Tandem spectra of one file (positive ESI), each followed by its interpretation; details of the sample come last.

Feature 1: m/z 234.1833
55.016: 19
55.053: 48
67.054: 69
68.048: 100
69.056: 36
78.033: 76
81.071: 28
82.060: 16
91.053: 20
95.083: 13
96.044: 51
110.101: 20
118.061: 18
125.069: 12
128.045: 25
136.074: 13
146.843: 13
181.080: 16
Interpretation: Ion formula probably C15H24NO+. Estimated probability 0.81. Elutes at 3.2 min.
Peak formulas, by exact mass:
  55.053: C4H7+
  67.054: C5H7+
  68.048: C4H6N+
  78.033: C5H4N+
  81.071: C6H9+
  91.053: C7H7+
  95.083: C7H11+
  96.044: C5H6NO+
  136.074: C8H10NO+ loss of C7H14

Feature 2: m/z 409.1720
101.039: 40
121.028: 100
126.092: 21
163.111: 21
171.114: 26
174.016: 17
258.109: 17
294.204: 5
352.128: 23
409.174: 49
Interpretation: Candidate ion formulas, none certain: C23H25N2O5+, score 0.18. Elutes at 3.3 min.

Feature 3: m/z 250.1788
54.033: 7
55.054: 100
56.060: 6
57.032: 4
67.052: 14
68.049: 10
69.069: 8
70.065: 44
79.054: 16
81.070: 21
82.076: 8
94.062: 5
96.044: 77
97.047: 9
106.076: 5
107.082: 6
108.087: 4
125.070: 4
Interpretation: Likely formula C15H23NO2 ([M+H]+, ion C15H24NO2+). Estimated probability 0.88. Elutes at 3.3 min.
Possible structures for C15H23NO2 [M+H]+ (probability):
  1-(2,3-dihydro-1H-pyrrol-1-yl)-2-methyldec-8-ene-1,3-dione, CC=CCCCCC(=O)C(C)C(=O)N1C=CCC1 22%
  none of these 78%
Peak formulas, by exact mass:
  54.033: C3H4N+
  55.054: C4H7+
  57.032: C3H5O+
  67.052: C5H7+
  68.049: C4H6N+
  69.069: C5H9+
  70.065: C4H8N+
  79.054: C6H7+
  81.070: C6H9+
  96.044: C5H6NO+

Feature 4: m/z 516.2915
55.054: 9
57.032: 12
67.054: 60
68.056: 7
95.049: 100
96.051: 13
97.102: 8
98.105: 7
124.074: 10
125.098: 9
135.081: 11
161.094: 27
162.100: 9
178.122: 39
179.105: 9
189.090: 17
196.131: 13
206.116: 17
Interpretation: Small ions: 97.102 C7H13+, 57.032 C3H5O+, 55.054 C4H7+. Candidate ion formulas, none certain: C29H42NO7+, score 0.32. Elutes at 3.5 min.

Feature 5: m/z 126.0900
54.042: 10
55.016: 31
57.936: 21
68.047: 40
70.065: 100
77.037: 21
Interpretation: Likely formula C7H11NO ([M+H]+, ion C7H12NO+). A better scan would help confirm this. Estimated probability 0.78. Elutes at 3.5 min.
Possible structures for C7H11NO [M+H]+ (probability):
  2-Ethyl-4,5-dimethyloxazole, CCc1nc(C)c(C)o1 27%
  none of these 73%
Peak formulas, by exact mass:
  55.016: C3H3O+ loss of C4H9N
  70.065: C4H8N+ loss of C3H4O
  77.037: C6H5+ loss of CH7NO

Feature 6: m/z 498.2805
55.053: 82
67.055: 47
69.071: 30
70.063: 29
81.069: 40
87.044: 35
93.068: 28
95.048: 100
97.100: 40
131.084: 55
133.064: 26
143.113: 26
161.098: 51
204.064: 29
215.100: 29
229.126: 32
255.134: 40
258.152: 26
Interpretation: Small ions: 97.100 C7H13+, 87.044 C4H7O2+, 70.063 C4H8N+, 69.071 C5H9+, 67.055 C5H7+, 55.053 C4H7+. Often a marker: 70.063 (proline immonium); isomers are possible. Candidate ion formulas, none certain: C22H45NO9P+, score 0.26. Elutes at 3.6 min.

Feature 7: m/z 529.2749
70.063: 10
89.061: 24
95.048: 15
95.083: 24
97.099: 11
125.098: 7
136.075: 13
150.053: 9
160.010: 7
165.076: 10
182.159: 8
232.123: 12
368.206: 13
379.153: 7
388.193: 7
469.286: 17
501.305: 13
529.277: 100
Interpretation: Small ions: 97.099 C7H13+, 89.061 C4H9O2+, 70.063 C4H8N+. Often a marker: 89.061 (polyethylene glycol unit), 70.063 (proline immonium); isomers are possible. Elutes at 3.6 min.

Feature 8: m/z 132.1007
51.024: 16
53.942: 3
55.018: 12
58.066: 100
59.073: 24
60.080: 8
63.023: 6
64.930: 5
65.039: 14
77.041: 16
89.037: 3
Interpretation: Likely formula C6H13NO2 ([M+H]+, ion C6H14NO2+). Estimated probability 0.72. Elutes at 3.7 min.
Possible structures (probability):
  Alanine betaine, CC(C(=O)[O-])[N+](C)(C)C as [M+H]+ 32%
  (2-methoxy-2-oxoethyl)-trimethylazanium, COC(=O)C[N+](C)(C)C as [M]+ 7%
  Beta-alanine betaine, C[N+](C)(C)CCC(=O)[O-] as [M+H]+ 4%
  (3-hydroxy-2-oxopropyl)-trimethylazanium, C[N+](C)(C)CC(=O)CO as [M]+ 4%
  none of these 53%
Peak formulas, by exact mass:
  51.024: C4H3+ loss of C2H11NO2
  55.018: C3H3O+ loss of C3H11NO
  58.066: C3H8N+ loss of C3H6O2
  60.080: C3H10N+ loss of C3H4O2
  63.023: C5H3+ loss of CH11NO2
  65.039: C5H5+ loss of CH9NO2

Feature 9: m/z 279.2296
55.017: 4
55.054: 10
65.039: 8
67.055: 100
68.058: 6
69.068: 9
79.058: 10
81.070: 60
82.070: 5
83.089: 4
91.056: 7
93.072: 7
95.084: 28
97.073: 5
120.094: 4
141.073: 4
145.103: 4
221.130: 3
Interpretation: Candidate ion formulas, none certain: C18H31O2+, score 0.69. Assuming C18H31O2+: peaks explained: 95.084 C7H11+, 91.056 C7H7+, 81.070 C6H9+, 69.068 C5H9+, 67.055 C5H7+, 65.039 C5H5+, 55.054 C4H7+. Elutes at 3.7 min.

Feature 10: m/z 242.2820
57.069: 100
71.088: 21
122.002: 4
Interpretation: Ion formula C16H36N+; adduct and structure open. Estimated probability 1.00. Elutes at 3.8 min.
Peak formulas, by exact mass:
  57.069: C4H9+

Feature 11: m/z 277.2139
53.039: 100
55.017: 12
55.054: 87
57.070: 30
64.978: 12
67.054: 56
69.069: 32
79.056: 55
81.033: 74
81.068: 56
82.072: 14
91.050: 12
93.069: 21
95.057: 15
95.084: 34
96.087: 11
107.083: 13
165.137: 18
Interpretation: Likely formula C18H28O2 ([M+H]+, ion C18H29O2+). Estimated probability 0.84. Elutes at 3.9 min.
Peak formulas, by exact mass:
  53.039: C4H5+
  55.017: C3H3O+
  55.054: C4H7+
  57.070: C4H9+
  67.054: C5H7+
  69.069: C5H9+
  79.056: C6H7+
  81.033: C5H5O+
  81.068: C6H9+
  93.069: C7H9+
  95.084: C7H11+

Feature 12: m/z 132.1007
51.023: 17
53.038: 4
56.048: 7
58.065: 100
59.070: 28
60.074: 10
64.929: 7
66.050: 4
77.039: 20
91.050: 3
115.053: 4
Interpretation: Ion formula C6H14NO2+; adduct and structure open. A better scan would help confirm this. Estimated probability 0.98. Elutes at 4.2 min.
Peak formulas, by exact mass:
  51.023: C4H3+ loss of C2H11NO2
  53.038: C4H5+ loss of C2H9NO2
  56.048: C3H6N+ loss of C3H8O2
  58.065: C3H8N+ loss of C3H6O2

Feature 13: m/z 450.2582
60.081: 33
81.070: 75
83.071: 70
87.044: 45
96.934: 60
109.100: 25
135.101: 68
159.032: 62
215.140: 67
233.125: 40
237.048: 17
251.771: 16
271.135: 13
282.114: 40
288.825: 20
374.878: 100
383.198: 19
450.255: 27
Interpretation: Small ions: 87.044 C4H7O2+, 60.081 C3H10N+. Elutes at 4.2 min.

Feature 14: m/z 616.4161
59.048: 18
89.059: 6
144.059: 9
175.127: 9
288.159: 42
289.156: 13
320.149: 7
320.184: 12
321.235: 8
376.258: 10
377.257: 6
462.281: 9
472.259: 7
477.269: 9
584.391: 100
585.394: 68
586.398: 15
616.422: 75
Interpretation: Neutral losses: CH4O to 584.391. Small ions: 89.059 C4H9O2+, 59.048 C3H7O+. Elutes at 4.3 min.

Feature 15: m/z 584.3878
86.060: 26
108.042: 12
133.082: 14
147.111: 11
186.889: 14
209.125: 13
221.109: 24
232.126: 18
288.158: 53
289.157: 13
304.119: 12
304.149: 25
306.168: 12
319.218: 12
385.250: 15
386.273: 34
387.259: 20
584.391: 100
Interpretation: Small ions: 86.060 C4H8NO+. Elutes at 4.4 min.

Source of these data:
The study covers: Scopulariopsis sp, Beauveria sp.
MS platform: 6545 Quadrupole Time-of-Flight
Preparation in this study: Fungal cultures on agar, extracted with ethyl acetate, analysed by LC-MS/MS on a 6545 Q-TOF (positive mode) for GNPS networking.
Run details: material: fungal culture extract; extract: ethyl acetate; strain: CMB-F318
Study: FISH LIBRARY Lipodepsipeptides
Accession: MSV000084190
